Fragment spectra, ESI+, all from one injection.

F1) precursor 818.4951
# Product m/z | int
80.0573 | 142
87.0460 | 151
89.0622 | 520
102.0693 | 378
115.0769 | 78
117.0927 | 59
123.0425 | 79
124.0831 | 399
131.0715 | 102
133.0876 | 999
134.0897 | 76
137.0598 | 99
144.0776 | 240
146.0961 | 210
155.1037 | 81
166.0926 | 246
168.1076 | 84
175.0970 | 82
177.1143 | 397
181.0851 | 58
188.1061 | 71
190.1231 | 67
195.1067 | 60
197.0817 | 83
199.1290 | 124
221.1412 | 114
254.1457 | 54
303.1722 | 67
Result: Small ions: 117.0927 C6H13O2+, 115.0769 C6H11O2+. tR 5.7 min.

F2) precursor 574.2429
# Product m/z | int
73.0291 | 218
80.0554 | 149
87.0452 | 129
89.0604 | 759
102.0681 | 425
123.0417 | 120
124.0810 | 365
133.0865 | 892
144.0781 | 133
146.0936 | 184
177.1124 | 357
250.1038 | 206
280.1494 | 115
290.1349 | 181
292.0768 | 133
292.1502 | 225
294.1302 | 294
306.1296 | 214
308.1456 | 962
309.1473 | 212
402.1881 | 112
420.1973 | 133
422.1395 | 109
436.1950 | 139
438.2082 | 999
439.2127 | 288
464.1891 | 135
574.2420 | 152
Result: Small ions: 89.0604 C4H9O2+, 87.0452 C4H7O2+, 73.0291 C3H5O2+. Commonly read as 89.0604 (polyethylene glycol unit), though other structures fit. Candidate ion formulas, none certain: C33H36NO8+ (91% of fragment height). tR 5.8 min.

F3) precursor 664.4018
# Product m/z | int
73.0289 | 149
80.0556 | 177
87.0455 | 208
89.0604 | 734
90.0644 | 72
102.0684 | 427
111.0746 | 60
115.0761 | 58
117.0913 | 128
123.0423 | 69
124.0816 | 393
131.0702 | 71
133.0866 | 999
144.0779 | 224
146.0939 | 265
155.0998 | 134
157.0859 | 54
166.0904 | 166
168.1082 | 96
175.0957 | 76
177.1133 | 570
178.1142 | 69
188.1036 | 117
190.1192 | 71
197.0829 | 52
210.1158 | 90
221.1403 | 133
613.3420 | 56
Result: Small ions: 89.0604 C4H9O2+, 87.0455 C4H7O2+, 73.0289 C3H5O2+. Commonly read as 89.0604 (polyethylene glycol unit), though other structures fit. tR 5.8 min.

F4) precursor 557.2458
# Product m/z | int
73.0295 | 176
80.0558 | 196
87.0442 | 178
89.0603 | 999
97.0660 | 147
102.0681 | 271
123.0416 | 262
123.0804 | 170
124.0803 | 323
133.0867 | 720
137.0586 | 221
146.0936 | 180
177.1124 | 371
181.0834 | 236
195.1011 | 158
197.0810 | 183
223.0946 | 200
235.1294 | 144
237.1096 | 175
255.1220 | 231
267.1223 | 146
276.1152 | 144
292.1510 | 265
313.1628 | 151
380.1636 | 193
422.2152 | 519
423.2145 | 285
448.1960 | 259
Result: C33H34FN2O5+; most likely C33H33FN2O5 as [M+H]+. No structure assigned. Likely class: Pyrroles. This scan alone may not settle the call. (p = 0.76). tR 5.8 min.
Chance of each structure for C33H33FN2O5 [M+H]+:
7% O-Hydroxyatorvastatin lactone, CC(C)c1c(C(=O)Nc2ccccc2O)c(-c2ccccc2)c(-c2ccc(F)cc2)n1CCC1CC(O)CC(=O)O1
6% P-Hydroxyatorvastatin lactone, CC(C)c1c(C(=O)Nc2ccc(O)cc2)c(-c2ccccc2)c(-c2ccc(F)cc2)n1CCC1CC(O)CC(=O)O1
87% other

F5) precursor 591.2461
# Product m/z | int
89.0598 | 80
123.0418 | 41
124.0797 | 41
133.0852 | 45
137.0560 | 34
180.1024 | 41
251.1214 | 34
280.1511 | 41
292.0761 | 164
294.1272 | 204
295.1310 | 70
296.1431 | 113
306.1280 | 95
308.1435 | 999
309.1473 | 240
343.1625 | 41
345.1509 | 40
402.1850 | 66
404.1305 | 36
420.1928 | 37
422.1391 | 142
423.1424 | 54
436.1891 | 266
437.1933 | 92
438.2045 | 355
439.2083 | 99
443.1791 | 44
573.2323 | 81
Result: Ion formula probably C33H36FN2O7+. This ion alone may not settle the call. (p = 0.53). tR 6.2 min.

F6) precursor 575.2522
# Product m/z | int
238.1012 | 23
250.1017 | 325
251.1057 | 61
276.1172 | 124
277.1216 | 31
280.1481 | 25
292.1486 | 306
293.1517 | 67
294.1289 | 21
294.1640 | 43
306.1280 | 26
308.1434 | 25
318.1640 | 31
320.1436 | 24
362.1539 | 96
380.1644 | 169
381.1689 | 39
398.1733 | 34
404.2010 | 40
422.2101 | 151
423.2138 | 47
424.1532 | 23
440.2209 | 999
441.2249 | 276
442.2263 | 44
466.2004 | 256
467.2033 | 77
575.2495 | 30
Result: Tentatively ortho-Hydroxyatorvastatin, CC(C)c1c(C(=O)Nc2ccccc2O)c(-c2ccccc2)c(-c2ccc(F)cc2)n1CCC(O)CC(O)CC(=O)O (C33H35FN2O6, [M+H]+). Likely class: Pyrroles. (p = 0.57). tR 6.2 min.
Chance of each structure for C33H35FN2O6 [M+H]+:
57% ortho-Hydroxyatorvastatin, CC(C)c1c(C(=O)Nc2ccccc2O)c(-c2ccccc2)c(-c2ccc(F)cc2)n1CCC(O)CC(O)CC(=O)O
33% para-Hydroxyatorvastatin, CC(C)c1c(C(=O)Nc2ccc(O)cc2)c(-c2ccccc2)c(-c2ccc(F)cc2)n1CCC(O)CC(O)CC(=O)O
6% CC(C)c1c(C(=O)Nc2cccc(O)c2)c(-c2ccccc2)c(-c2ccc(F)cc2)n1CCC(O)CC(O)CC(=O)O
4% other

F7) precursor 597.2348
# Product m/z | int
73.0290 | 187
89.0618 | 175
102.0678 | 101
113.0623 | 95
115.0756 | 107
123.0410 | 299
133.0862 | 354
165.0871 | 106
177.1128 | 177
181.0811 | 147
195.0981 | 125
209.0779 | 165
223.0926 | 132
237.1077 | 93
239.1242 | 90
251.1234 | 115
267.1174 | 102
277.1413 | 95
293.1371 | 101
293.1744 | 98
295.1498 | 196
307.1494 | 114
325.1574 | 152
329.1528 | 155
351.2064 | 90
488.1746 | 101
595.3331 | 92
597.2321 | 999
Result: [M+Na]+ of C33H35FN2O6, probably para-Hydroxyatorvastatin, CC(C)c1c(C(=O)Nc2ccc(O)cc2)c(-c2ccccc2)c(-c2ccc(F)cc2)n1CCC(O)CC(O)CC(=O)O. Likely class: Pyrroles. This ion alone may not settle the call. (p = 0.74). tR 6.2 min.

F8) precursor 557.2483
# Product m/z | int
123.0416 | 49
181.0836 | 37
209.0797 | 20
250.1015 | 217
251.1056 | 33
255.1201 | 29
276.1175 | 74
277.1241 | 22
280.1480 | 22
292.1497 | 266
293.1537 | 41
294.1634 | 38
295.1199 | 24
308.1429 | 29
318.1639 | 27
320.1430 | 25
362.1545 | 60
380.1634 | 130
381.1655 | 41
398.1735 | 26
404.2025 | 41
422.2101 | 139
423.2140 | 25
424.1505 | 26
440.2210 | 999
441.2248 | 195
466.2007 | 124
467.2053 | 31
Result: Fragment formulas: 292.1497 C20H19FN+, 276.1175 C19H15FN+, 250.1015 C17H13FN+. [M+H]+ of C33H33FN2O5; a weak lead is CC(C)c1c(C(=O)Nc2ccccc2)c(-c2ccc(F)cc2)c(-c2ccccc2)n1CCC(O)CC(=O)CC(=O)O or something close to it. Likely class: Pyrroles. (p = 0.52). tR 6.3 min.

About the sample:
Organism listed for the study: Homo sapiens
Instrument: maXis
Preparation in this study: Ethanol extraction of food, fecal and plasma samples; C18 reversed-phase UHPLC, positive polarity, Bruker maXis Impact qTOF LC-MS/MS.
Method: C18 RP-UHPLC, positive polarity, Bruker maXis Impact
Extract: ethanol
Dataset: CIAO C18-LC-MS/MS Positive Polarity
